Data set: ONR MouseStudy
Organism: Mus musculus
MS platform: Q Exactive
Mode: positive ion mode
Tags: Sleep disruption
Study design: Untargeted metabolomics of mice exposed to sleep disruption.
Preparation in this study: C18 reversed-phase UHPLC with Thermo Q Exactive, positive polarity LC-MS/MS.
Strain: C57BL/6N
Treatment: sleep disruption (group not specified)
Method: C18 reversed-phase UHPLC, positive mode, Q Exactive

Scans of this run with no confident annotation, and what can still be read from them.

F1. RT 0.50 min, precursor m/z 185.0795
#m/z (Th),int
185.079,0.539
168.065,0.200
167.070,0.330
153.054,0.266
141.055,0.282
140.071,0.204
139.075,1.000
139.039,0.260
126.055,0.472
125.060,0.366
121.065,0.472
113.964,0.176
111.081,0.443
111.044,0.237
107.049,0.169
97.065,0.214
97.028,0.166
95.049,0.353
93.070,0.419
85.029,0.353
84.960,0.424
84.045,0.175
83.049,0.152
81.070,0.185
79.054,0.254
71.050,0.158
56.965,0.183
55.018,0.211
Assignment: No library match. No confident formula. Mass differences fit CH2O2 to 139.075, C2H4O2 to 125.060, CH2O2 + H2O to 121.065, C2H2O3 to 111.081. By mass alone: 139.039 C7H7O3+, 93.070 C7H9+, 85.029 C4H5O2+, 81.070 C6H9+, 79.054 C6H7+, 71.050 C4H7O+, 55.018 C3H3O+.

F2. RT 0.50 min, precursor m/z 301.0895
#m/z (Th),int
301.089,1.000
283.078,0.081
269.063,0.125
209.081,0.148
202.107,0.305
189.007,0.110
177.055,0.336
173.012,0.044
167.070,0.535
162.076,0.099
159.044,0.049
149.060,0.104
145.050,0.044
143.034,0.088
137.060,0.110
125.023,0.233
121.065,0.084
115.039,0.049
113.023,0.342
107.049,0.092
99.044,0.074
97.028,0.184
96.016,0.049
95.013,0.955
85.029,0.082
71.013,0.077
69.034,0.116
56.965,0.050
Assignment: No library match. Formula candidates: C11H18NaO8+, score 0.20. Mass differences fit CH4O to 269.063. By mass alone: 115.039 C5H7O3+, 113.023 C5H5O3+, 95.013 C5H3O2+, 85.029 C4H5O2+, 71.013 C3H3O2+, 69.034 C4H5O+.

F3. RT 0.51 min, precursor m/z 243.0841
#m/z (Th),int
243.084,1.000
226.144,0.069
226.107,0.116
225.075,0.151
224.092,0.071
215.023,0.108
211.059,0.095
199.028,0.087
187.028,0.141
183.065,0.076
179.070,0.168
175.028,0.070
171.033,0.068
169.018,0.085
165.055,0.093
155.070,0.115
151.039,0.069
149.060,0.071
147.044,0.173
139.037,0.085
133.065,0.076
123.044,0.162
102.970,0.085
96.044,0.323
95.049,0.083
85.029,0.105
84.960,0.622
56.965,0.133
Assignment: Ion formula probably C9H16NaO6+. This ion alone may not settle the call.

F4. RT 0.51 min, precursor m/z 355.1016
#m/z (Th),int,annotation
355.100,1.000,C16H19O9+ precursor
338.125,0.058,
266.076,0.056,
224.078,0.051,
205.047,0.220,
197.079,0.088,
177.075,0.053,C7H13O5+
175.060,0.068,C7H11O5+
159.066,0.283,C7H11O4+
157.086,0.153,C8H13O3+
157.050,0.088,C7H9O4+
142.058,0.055,
141.055,0.556,C7H9O3+
140.068,0.148,
139.075,0.165,C8H11O2+
139.039,0.052,C7H7O3+
137.060,0.054,C8H9O2+
131.049,0.049,C9H7O+
123.044,0.293,C7H7O2+
115.039,0.239,C5H7O3+
113.060,0.054,C6H9O2+
111.044,0.053,C6H7O2+
99.044,0.055,C5H7O2+
97.028,0.332,C5H5O2+
95.049,0.272,C6H7O+
85.029,0.249,C4H5O2+
71.049,0.067,C4H7O+
69.034,0.054,C4H5O+
Assignment: Ion formula probably C16H19O9+.

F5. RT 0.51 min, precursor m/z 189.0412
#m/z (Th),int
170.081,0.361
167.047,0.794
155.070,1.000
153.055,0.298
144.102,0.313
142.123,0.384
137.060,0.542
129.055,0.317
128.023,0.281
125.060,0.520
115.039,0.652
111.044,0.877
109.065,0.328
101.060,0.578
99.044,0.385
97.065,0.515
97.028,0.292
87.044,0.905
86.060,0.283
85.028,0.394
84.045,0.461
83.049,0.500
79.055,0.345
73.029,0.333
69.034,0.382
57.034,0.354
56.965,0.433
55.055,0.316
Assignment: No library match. No confident formula. By mass alone: 115.039 C5H7O3+, 87.044 C4H7O2+, 86.060 C4H8NO+, 85.028 C4H5O2+, 84.045 C4H6NO+, 79.055 C6H7+, 73.029 C3H5O2+, 69.034 C4H5O+, 57.034 C3H5O+, 55.055 C4H7+.

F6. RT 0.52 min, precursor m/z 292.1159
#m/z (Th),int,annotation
292.117,0.064,C15H18NO5+ precursor
239.091,0.030,
197.081,0.062,C10H13O4+ (loss of C5H5NO)
180.074,0.080,
179.070,0.729,C10H11O3+
175.076,0.012,
159.030,0.016,
151.075,0.031,
148.047,0.068,
147.044,0.738,C9H7O2+
141.019,0.013,
138.063,0.094,
137.060,1.000,C8H9O2+
135.044,0.012,
123.044,0.013,
120.053,0.012,
119.049,0.198,C8H7O+
113.060,0.076,C6H9O2+
111.044,0.025,
100.076,0.015,
97.048,0.038,
97.029,0.026,
96.044,0.643,C5H6NO+
95.049,0.035,
91.054,0.026,
85.029,0.047,C4H5O2+
81.034,0.017,
67.055,0.031,
Assignment: Ion formula probably C15H18NO5+.

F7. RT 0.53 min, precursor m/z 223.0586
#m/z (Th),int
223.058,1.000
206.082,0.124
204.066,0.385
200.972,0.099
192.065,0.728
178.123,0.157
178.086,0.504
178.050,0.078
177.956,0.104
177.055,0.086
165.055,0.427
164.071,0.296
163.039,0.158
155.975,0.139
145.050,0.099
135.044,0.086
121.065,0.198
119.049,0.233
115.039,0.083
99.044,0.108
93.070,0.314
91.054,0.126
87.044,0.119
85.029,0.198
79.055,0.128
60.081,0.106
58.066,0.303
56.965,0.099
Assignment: Ion formula probably C9H12NaO5+. This ion alone may not settle the call.

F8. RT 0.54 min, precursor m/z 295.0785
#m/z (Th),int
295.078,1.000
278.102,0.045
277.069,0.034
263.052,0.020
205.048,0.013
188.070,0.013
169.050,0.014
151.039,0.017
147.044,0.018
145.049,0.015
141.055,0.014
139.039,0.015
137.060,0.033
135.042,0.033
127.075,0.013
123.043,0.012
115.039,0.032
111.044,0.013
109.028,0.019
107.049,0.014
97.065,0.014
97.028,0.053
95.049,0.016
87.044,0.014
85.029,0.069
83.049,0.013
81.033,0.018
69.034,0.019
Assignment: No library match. No confident formula. Mass differences fit H2O to 277.069, CH4O to 263.052. By mass alone: 141.055 C7H9O3+, 115.039 C5H7O3+, 87.044 C4H7O2+, 85.029 C4H5O2+, 83.049 C5H7O+, 69.034 C4H5O+.

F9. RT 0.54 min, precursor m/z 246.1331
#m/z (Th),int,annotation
246.134,0.171,C11H20NO5+ precursor
229.070,0.237,
215.054,0.230,
201.043,0.235,
181.098,0.239,
169.050,0.233,C8H9O4+ (loss of C3H11NO)
151.075,0.234,C9H11O2+ (loss of C2H9NO3)
151.039,0.216,C8H7O3+ (loss of C3H13NO2)
143.034,0.126,C6H7O4+
127.039,0.337,C6H7O3+
124.087,1.000,
123.044,0.233,C7H7O2+
115.039,0.313,C5H7O3+
111.044,0.224,C6H7O2+
109.028,0.274,C6H5O2+
100.076,0.403,C5H10NO+
99.044,0.225,C5H7O2+
98.975,0.232,
97.028,0.408,C5H5O2+
96.044,0.221,C5H6NO+
95.049,0.216,C6H7O+
85.029,0.619,C4H5O2+
84.045,0.199,C4H6NO+
83.049,0.229,C5H7O+
81.034,0.430,C5H5O+
69.034,0.345,C4H5O+
56.965,0.241,
55.055,0.127,C4H7+
Assignment: Ion formula probably C11H20NO5+.

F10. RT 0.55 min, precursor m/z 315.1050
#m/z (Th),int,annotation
315.103,1.000,C12H20NaO8+ precursor
298.127,0.137,
286.107,0.043,
283.079,0.067,C11H16NaO7+ (loss of CH4O)
268.095,0.055,
251.055,0.038,
247.081,0.059,C10H15O7+ (loss of C2H5NaO)
225.076,0.293,C11H13O5+ (loss of CH7NaO3)
208.095,0.040,
205.071,0.068,C8H13O6+
193.050,0.051,C10H9O4+
187.060,0.147,C8H11O5+
179.071,0.038,C10H11O3+
169.050,0.067,C8H9O4+
167.071,0.290,C9H11O3+
165.054,0.052,C9H9O3+
153.018,0.272,C7H5O4+
151.039,0.046,C8H7O3+
147.044,0.049,C9H7O2+
139.039,0.063,C7H7O3+
127.039,0.113,C6H7O3+
115.039,0.037,C5H7O3+
109.029,0.147,C6H5O2+
107.049,0.039,C7H7O+
97.028,0.141,C5H5O2+
85.029,0.059,C4H5O2+
81.034,0.103,C5H5O+
69.034,0.052,C4H5O+
Assignment: Ion formula probably C12H20NaO8+. A better scan would help confirm this.

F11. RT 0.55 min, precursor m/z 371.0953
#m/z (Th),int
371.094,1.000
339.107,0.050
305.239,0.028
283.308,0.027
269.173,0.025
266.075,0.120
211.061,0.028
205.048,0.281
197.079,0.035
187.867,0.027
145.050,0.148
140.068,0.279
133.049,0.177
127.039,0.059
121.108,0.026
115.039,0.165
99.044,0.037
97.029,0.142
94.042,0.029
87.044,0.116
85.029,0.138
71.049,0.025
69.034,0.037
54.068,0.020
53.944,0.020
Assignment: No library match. No confident formula. By mass alone: 115.039 C5H7O3+, 87.044 C4H7O2+, 85.029 C4H5O2+, 71.049 C4H7O+, 69.034 C4H5O+.

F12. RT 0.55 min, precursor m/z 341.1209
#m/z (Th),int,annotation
341.121,1.000,C14H22NaO8+ precursor
323.074,0.008,
310.098,0.007,
309.095,0.019,C13H18NaO7+ (loss of CH4O)
277.035,0.006,
267.083,0.007,
266.076,0.083,C11H15NaO6+•
249.073,0.006,
206.051,0.028,
205.047,0.212,C9H10NaO4+
143.070,0.005,
143.059,0.006,
141.054,0.009,C7H9O3+
140.068,0.021,
125.023,0.008,
123.044,0.006,
108.052,0.006,
107.049,0.087,C7H7O+
99.044,0.006,
97.029,0.017,C5H5O2+
95.049,0.016,C6H7O+
85.029,0.008,
81.070,0.005,
69.034,0.007,
Assignment: Ion C14H22NaO8+, likely [M+Na]+ of C14H22O8; structure open.

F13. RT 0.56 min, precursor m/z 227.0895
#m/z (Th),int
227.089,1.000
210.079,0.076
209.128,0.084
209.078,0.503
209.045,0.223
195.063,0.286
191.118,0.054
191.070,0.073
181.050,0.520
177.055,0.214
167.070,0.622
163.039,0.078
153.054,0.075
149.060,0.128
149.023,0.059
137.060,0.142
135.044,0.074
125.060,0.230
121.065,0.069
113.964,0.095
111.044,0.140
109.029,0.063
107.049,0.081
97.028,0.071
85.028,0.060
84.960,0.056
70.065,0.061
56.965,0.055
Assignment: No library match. No confident formula. Mass differences fit H2O to 209.078, CH4O to 195.063, 2 H2O to 191.070. By mass alone: 85.028 C4H5O2+, 70.065 C4H8N+.

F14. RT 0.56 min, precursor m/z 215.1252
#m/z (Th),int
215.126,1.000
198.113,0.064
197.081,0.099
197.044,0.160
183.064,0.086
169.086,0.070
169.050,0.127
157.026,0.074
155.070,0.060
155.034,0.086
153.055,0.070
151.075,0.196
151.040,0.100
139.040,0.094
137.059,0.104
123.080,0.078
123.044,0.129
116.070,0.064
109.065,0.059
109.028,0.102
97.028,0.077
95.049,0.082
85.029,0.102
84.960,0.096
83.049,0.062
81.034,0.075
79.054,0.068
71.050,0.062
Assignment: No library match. No confident formula.

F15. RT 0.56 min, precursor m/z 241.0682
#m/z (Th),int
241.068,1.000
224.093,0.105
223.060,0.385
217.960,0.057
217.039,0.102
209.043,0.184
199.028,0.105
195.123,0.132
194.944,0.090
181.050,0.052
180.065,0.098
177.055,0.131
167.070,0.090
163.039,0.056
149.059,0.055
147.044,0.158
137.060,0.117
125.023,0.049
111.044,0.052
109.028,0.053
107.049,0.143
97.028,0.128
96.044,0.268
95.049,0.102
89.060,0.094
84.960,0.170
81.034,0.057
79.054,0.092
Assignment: Composition C9H14NaO6+; not identified further. This ion alone may not settle the call.
